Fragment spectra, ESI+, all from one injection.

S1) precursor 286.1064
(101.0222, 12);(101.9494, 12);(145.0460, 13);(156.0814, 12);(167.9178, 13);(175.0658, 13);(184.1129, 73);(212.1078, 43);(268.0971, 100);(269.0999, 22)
C16H16NO4+; most likely C16H15NO4 as [M+H]+. No structure assigned. Observed at 5.5 min.
Chance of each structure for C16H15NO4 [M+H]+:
- Coumarin 343, O=C(O)c1cc2cc3c4c(c2oc1=O)CCCN4CCC3 (0.50)
- other (0.50)
Peak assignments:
- m/z 268.0971 C16H14NO3+ loss of H2O
- m/z 212.1078 C14H14NO+ loss of C2H2O3
- m/z 184.1129 C13H14N+
- m/z 156.0814 C11H10N+
- m/z 101.0222 C4H5O3+

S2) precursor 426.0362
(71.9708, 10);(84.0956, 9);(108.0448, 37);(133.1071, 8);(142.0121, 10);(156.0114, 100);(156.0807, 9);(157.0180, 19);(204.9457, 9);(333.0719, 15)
Low-mass fragments fit 156.0807 C11H10N+. Candidate ion formulas, none certain: C12H17N3O10PS+, score 0.09. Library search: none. Observed at 4.4 min.

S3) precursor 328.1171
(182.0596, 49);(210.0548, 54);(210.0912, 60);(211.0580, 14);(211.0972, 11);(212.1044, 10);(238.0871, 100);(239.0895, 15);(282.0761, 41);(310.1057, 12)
C18H18NO5+; most likely C18H17NO5 as [M+H]+. No structure assigned. Observed at 3.1 min.
Peak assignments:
- m/z 310.1057 C18H16NO4+ loss of H2O
- m/z 282.0761 C16H12NO4+ loss of C2H6O
- m/z 238.0871 C15H12NO2+ loss of C3H6O3
- m/z 210.0912 C14H12NO+
- m/z 210.0548 C13H8NO2+
- m/z 182.0596 C12H8NO+

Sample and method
Acquired on: maXis
Preparation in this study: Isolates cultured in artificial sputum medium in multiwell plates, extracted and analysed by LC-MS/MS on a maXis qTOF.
This injection: run type: pooled QC
Project: CF Strains ASM Media
Repository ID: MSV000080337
